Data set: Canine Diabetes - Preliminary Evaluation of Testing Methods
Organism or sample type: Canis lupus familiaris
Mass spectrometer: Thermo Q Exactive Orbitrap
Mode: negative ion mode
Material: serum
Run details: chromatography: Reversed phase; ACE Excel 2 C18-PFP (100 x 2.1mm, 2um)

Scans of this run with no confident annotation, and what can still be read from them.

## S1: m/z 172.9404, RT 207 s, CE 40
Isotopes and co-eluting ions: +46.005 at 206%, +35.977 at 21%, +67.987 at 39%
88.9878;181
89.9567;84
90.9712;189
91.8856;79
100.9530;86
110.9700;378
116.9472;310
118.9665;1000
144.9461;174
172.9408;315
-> Likely inorganic or metal-containing ion. Estimated probability 0.80.

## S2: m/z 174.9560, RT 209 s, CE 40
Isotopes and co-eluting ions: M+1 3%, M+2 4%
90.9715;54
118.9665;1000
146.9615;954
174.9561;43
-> Likely calcium adduct ion: CaC3H3O6-. Estimated probability 0.89.

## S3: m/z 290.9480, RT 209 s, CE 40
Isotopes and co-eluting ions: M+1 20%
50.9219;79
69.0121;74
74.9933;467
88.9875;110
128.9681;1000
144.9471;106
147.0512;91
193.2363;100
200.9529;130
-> Likely inorganic or metal-containing ion. This scan alone may not settle the call. Estimated probability 0.78.

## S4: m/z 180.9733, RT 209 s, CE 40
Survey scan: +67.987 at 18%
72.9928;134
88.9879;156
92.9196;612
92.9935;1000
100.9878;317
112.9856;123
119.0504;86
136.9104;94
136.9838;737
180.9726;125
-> Likely inorganic or metal-containing ion. Estimated probability 0.80.

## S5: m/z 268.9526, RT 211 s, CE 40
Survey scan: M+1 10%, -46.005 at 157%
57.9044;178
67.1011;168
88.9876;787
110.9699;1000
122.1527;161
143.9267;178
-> Likely inorganic or metal-containing ion. Estimated probability 0.65.

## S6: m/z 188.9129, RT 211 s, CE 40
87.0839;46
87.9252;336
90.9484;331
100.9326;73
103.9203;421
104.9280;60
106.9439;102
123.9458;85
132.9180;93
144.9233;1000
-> Likely inorganic or metal-containing ion. Estimated probability 0.80.

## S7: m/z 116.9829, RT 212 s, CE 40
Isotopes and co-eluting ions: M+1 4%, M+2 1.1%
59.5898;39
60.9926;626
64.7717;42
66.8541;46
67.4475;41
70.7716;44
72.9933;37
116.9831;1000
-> Likely formula C3H2O5 ([M-H]-, ion C3HO5-). Class: Carboxylic acids and derivatives. Estimated probability 0.88.
Peaks: 116.9831: C3HO5- precursor; 72.9933: C2HO3-; 60.9926: CHO3-
Possible structures for C3H2O5 [M-H]- (probability): carboxy 2-oxoacetate, O=CC(=O)OC(=O)O (0.06); Mesoxalic acid, O=C(O)C(=O)C(=O)O (0.06); other (0.88)

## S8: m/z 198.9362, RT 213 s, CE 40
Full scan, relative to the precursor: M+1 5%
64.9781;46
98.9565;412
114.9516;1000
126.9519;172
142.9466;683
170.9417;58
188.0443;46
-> Likely inorganic or metal-containing ion. Estimated probability 0.80.

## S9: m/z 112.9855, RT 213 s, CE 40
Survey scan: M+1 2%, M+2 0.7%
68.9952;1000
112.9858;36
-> [M-H]- of C2HF3O2, probably Trifluoroacetic acid, O=C(O)C(F)(F)F. Class: Carboxylic acids and derivatives. Estimated probability 0.81.
Peaks: 112.9858: C2F3O2- precursor; 68.9952: CF3-
Possible structures for C2HF3O2 [M-H]- (probability): Trifluoroacetic acid, O=C(O)C(F)(F)F (0.81); other (0.19)

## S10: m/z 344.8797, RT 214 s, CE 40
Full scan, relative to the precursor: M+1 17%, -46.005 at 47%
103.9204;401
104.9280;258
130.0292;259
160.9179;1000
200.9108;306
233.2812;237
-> Likely inorganic or metal-containing ion. Estimated probability 0.80.

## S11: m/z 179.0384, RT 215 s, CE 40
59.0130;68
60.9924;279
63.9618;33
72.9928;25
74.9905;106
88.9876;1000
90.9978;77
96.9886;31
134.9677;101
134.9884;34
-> Best ion formula, uncertain: C6H11O4S-. Estimated probability 0.84. The spectrum may be mixed.
Peaks: 88.9876: C2HO4-; 74.9905: C2H3OS-; 60.9924: CHO3-; 59.0130: C2H3O2-

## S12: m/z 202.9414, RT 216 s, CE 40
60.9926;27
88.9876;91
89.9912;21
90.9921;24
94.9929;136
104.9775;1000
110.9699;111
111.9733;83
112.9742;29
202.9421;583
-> Likely inorganic or metal-containing ion. Estimated probability 0.80.

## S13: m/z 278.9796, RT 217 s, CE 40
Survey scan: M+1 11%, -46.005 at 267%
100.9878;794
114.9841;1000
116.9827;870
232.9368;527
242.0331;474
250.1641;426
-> Likely inorganic or metal-containing ion. This scan alone may not settle the call. Estimated probability 0.78.

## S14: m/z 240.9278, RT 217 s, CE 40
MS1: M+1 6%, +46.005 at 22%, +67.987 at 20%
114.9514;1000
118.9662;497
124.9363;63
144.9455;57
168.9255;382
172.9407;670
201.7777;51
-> Likely inorganic or metal-containing ion. Estimated probability 0.80.

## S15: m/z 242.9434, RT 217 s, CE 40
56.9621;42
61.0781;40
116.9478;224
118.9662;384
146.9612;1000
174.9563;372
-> Likely inorganic or metal-containing ion. Estimated probability 0.80.
